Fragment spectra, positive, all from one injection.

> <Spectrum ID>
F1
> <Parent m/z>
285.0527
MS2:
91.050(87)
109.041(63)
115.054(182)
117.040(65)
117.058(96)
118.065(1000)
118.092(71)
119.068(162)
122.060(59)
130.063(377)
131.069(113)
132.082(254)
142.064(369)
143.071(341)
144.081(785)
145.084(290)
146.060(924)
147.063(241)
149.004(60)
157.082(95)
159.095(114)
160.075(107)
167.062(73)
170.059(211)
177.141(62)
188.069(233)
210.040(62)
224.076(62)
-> Tentatively 3-(1H-indol-3-yl)-2-(sulfoamino)propanoic acid, O=C(O)C(Cc1c[nH]c2ccccc12)NS(=O)(=O)O (C11H12N2O5S, [M+H]+). Estimated probability 0.66. Eluted at 1.3 min.
Peaks: 210.040 = C9H8NO5+ loss of C2H5NS; 188.069 = C11H10NO2+ loss of H3NO3S; 167.062 = C8H11N2S+; 160.075 = C10H10NO+; 146.060 = C9H8NO+; 144.081 = C10H10N+; 142.064 = C10H8N+; 122.060 = C7H8NO+; 118.065 = C8H8N+; 115.054 = C9H7+; 91.050 = C2H7N2O2+
Ranked candidates for C11H12N2O5S [M+H]+: 0.66 3-(1H-indol-3-yl)-2-(sulfoamino)propanoic acid, O=C(O)C(Cc1c[nH]c2ccccc12)NS(=O)(=O)O; 0.04 sulfo (2S)-2-amino-3-(1H-indol-3-yl)propanoate, NC(Cc1c[nH]c2ccccc12)C(=O)OS(=O)(=O)O; 0.03 sulfino 2-amino-3-(1H-indol-3-yl)propaneperoxoate, NC(Cc1c[nH]c2ccccc12)C(=O)OOS(=O)O; 0.27 not listed

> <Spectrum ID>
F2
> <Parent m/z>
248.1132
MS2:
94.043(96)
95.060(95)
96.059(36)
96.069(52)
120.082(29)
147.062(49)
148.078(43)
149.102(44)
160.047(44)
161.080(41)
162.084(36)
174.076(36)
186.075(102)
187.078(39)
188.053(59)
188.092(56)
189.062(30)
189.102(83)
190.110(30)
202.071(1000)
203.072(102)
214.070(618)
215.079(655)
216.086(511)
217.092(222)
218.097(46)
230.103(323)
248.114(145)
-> Ion C11H14N5O2+, likely [M+H]+ of C11H13N5O2; structure open. This scan alone may not settle the call. Estimated probability 0.70. Eluted at 2.5 min.
Peaks: 248.114 = C11H14N5O2+ precursor; 230.103 = C11H12N5O+ loss of H2O; 216.086 = C10H10N5O+ loss of CH4O; 215.079 = C10H9N5O+•; 202.071 = C9H8N5O+ loss of C2H6O; 188.092 = C9H10N5+ loss of C2H4O2; 95.060 = C5H7N2+
Ranked candidates for C11H13N5O2 [M+H]+: 0.11 CC(CO)c1cn2c3nc[nH]c3c(=O)n(C)c2n1 (in silico); 0.89 not listed

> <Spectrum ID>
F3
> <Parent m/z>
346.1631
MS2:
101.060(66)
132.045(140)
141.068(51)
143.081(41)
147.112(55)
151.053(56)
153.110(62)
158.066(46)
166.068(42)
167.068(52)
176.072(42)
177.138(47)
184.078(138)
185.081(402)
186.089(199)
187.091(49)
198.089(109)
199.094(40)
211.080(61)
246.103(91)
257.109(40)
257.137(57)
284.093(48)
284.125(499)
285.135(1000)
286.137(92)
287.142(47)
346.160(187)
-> Ion formula probably C19H24NO5+. Estimated probability 0.66. Eluted at 2.6 min.
Peaks: 346.160 = C19H24NO5+ precursor; 285.135 = C17H19NO3+•; 257.137 = C13H21O5+ loss of C6H3N; 198.089 = C10H14O4+•; 185.081 = C9H13O4+; 132.045 = C8H6NO+; 101.060 = C5H9O2+

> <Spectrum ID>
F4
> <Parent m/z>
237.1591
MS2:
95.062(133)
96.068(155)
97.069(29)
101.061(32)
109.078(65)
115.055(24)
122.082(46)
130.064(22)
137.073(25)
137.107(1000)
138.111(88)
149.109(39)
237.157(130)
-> Ion formula probably C13H21N2O2+. This scan alone may not settle the call. Estimated probability 0.88. Eluted at 2.6 min.
Peaks: 237.157 = C13H21N2O2+ precursor; 137.107 = C8H13N2+

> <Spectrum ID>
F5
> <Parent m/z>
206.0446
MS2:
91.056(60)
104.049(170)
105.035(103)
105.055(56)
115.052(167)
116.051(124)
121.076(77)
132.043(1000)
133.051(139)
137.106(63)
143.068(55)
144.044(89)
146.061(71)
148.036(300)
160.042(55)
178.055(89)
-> Composition C10H8NO4+; not identified further. This scan alone may not settle the call. Eluted at 2.6 min.

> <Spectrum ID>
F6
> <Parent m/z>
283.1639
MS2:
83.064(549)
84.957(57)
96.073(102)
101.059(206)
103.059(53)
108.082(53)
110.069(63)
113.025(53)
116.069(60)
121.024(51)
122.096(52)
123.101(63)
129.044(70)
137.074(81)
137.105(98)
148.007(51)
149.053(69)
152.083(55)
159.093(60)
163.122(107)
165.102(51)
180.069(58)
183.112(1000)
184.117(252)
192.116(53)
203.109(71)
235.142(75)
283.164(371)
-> Small ions: 163.122 C10H15N2+, 122.096 C8H12N+. No confident formula. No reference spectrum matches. Eluted at 2.7 min.

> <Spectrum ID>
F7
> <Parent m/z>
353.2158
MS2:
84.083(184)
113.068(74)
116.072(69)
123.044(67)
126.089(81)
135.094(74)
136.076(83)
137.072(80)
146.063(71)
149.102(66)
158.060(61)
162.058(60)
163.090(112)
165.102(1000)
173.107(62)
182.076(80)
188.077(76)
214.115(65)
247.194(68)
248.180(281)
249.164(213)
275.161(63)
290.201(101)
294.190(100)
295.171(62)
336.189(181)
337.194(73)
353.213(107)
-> Ion formula probably C17H29N4O4+. This scan alone may not settle the call. Eluted at 2.7 min.

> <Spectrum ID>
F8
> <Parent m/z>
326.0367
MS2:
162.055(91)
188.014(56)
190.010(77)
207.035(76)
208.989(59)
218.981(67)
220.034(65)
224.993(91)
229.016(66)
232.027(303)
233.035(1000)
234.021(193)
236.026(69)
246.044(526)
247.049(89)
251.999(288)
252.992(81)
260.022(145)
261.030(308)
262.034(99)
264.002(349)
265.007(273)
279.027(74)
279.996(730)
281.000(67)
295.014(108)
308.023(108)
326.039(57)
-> [M+H]+ of C11H11N5O3S2, probably Urothion, CSc1c(C(O)CO)sc2nc3nc(N)[nH]c(=O)c3nc12. Estimated probability 0.74. Eluted at 2.7 min.
Peaks: 326.039 = C11H12N5O3S2+ precursor; 279.996 = C9H6N5O2S2+ loss of C2H6O; 265.007 = C9H7N5OS2+•; 261.030 = C10H7N5O2S+•; 260.022 = C10H6N5O2S+ loss of CH6OS; 251.999 = C8H6N5OS2+ loss of C3H6O2; 246.044 = C10H8N5OS+ loss of CH4O2S; 233.035 = C9H7N5OS+•; 232.027 = C9H6N5OS+ loss of C2H6O2S; 190.010 = C5H8N3OS2+; 162.055 = C9H8NO2+
Ranked candidates for C11H11N5O3S2 [M+H]+: 0.74 Urothion, CSc1c(C(O)CO)sc2nc3nc(N)[nH]c(=O)c3nc12; 0.26 not listed

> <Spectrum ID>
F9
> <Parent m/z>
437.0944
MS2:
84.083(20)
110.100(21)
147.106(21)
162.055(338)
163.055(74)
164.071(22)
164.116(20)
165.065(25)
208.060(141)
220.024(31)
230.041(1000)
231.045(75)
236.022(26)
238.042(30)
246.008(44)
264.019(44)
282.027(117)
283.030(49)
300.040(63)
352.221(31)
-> Ion formula probably C20H18N2NaO8+. Estimated probability 0.87. Eluted at 2.8 min.
Peaks: 230.041 = C10H9NNaO4+; 208.060 = C10H10NO4+; 162.055 = C9H8NO2+

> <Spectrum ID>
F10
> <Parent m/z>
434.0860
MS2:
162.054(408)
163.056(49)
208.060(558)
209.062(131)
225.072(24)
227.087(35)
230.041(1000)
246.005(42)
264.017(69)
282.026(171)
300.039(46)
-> Tentative formulas, best first: C15H20N3O10S+ (score 0.37, explains 92%). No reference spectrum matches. Eluted at 2.8 min.

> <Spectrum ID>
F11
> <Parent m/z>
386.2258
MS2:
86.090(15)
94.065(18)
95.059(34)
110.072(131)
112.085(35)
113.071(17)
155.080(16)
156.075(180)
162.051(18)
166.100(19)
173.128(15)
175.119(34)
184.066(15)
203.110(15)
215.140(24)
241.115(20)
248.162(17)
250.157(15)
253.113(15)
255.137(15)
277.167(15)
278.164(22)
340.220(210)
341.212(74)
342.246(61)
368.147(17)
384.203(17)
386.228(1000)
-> Ion formula probably C18H32N3O6+. This scan alone may not settle the call. Eluted at 2.9 min.

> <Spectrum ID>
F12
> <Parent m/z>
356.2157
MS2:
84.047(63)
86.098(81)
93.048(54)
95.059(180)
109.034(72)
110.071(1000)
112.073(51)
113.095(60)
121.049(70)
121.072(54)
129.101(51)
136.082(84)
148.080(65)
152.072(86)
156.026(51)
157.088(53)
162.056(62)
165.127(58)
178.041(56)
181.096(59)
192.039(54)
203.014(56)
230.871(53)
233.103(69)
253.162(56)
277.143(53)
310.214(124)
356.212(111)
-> Ion formula probably C17H30N3O5+. This scan alone may not settle the call. Estimated probability 0.85. Eluted at 2.9 min.
Peaks: 310.214 = C16H28N3O3+ loss of CH2O2; 277.143 = C16H21O4+ loss of CH9N3O; 192.039 = C8H6N3O3+; 181.096 = C9H13N2O2+; 165.127 = C11H17O+; 162.056 = C9H8NO2+; 129.101 = C6H13N2O+; 121.049 = C4H9O4+; 113.095 = C7H13O+; 110.071 = C5H8N3+; 95.059 = C5H7N2+
Ranked candidates for C17H29N3O5 [M+H]+: 0.30 N(alpha)-acetyl-N(tele)-(1,4-dihydroxynonan-3-yl)-histidine, CCCCCC(O)C(CCO)n1cnc(CC(NC(C)=O)C(=O)O)c1; 0.06 COC(CCCCCCCC(=O)NC(Cc1cnc[nH]1)C(=O)O)OC (in silico); 0.64 not listed

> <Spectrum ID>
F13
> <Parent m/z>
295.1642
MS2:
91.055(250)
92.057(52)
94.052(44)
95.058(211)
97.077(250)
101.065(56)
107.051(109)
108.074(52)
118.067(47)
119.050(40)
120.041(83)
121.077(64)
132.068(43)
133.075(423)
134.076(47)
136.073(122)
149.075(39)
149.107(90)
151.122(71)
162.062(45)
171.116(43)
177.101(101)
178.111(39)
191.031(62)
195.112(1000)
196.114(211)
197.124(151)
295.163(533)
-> Ion formula probably C15H23N2O4+. Estimated probability 0.55. Eluted at 3.0 min.
Peaks: 295.163 = C15H23N2O4+ precursor; 195.112 = C10H15N2O2+; 177.101 = C10H13N2O+; 171.116 = C13H15+; 151.122 = C9H15N2+; 149.107 = C9H13N2+; 133.075 = C8H9N2+; 121.077 = C7H9N2+; 119.050 = C8H7O+; 97.077 = C5H9N2+
Ranked candidates for C15H22N2O4 [M+H]+: 0.07 CC(C)(C)OC(=O)NCCNC(=O)OCc1ccccc1; 0.04 CC(C)(C)OC(=O)NC(CO)C(=O)NCc1ccccc1; 0.03 methyl 4-amino-N-(tert-butoxycarbonyl)phenylalaninate, COC(=O)C(Cc1ccc(N)cc1)NC(=O)OC(C)(C)C; 0.86 not listed

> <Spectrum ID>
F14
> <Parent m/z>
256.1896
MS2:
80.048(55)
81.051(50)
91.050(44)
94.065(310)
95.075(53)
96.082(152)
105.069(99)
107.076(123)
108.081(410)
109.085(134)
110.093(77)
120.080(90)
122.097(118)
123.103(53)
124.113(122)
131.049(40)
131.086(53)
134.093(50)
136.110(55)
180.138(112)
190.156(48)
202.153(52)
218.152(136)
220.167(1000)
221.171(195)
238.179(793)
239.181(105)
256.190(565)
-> Ion C14H26NO3+, likely [M+H]+ of C14H25NO3; structure open. Estimated probability 0.89. Eluted at 3.0 min.
Peaks: 256.190 = C14H26NO3+ precursor; 238.179 = C14H24NO2+ loss of H2O; 180.138 = C11H18NO+ loss of C3H8O2; 131.086 = C10H11+; 124.113 = C8H14N+; 122.097 = C8H12N+; 120.080 = C8H10N+; 108.081 = C7H10N+; 105.069 = C8H9+; 94.065 = C6H8N+

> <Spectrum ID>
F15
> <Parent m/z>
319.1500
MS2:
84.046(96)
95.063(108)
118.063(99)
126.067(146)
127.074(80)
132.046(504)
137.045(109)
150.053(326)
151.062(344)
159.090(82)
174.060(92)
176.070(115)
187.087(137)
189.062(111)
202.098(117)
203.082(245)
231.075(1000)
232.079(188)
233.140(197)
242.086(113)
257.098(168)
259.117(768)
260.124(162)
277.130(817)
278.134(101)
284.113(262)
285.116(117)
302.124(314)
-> Ion C14H19N6O3+, likely [M+H]+ of C14H18N6O3; structure open. Estimated probability 0.76. Eluted at 3.0 min.
Peaks: 302.124 = C14H16N5O3+ loss of NH3; 284.113 = C14H14N5O2+ loss of H2O + NH3; 277.130 = C13H17N4O3+ loss of CH2N2; 259.117 = C13H15N4O2+ loss of CH4N2O; 233.140 = C12H17N4O+ loss of C2H2N2O2; 231.075 = C10H9N5O2+•; 203.082 = C11H11N2O2+; 187.087 = C11H11N2O+; 176.070 = C10H10NO2+; 151.062 = C6H7N4O+; 150.053 = C6H6N4O+•; 137.045 = C5H5N4O+; 127.074 = C7H11O2+

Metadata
Species: Mus musculus
Mass spectrometer: maXis
Preparation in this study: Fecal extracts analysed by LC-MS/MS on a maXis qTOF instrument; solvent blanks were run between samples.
Study design: Mouse fecal samples were collected longitudinally before and after antibiotic treatment, with mice gavaged with different bile acids. The design follows each mouse over time: pre-antibiotic, during treatment, and recovery.
Sample metadata: method: maXis qTOF, LC-MS/MS; treatment: antibiotics (ampicillin, vancomycin, neomycin, metronidazole) and bile acid gavage; material: feces; time: before antibiotics
Data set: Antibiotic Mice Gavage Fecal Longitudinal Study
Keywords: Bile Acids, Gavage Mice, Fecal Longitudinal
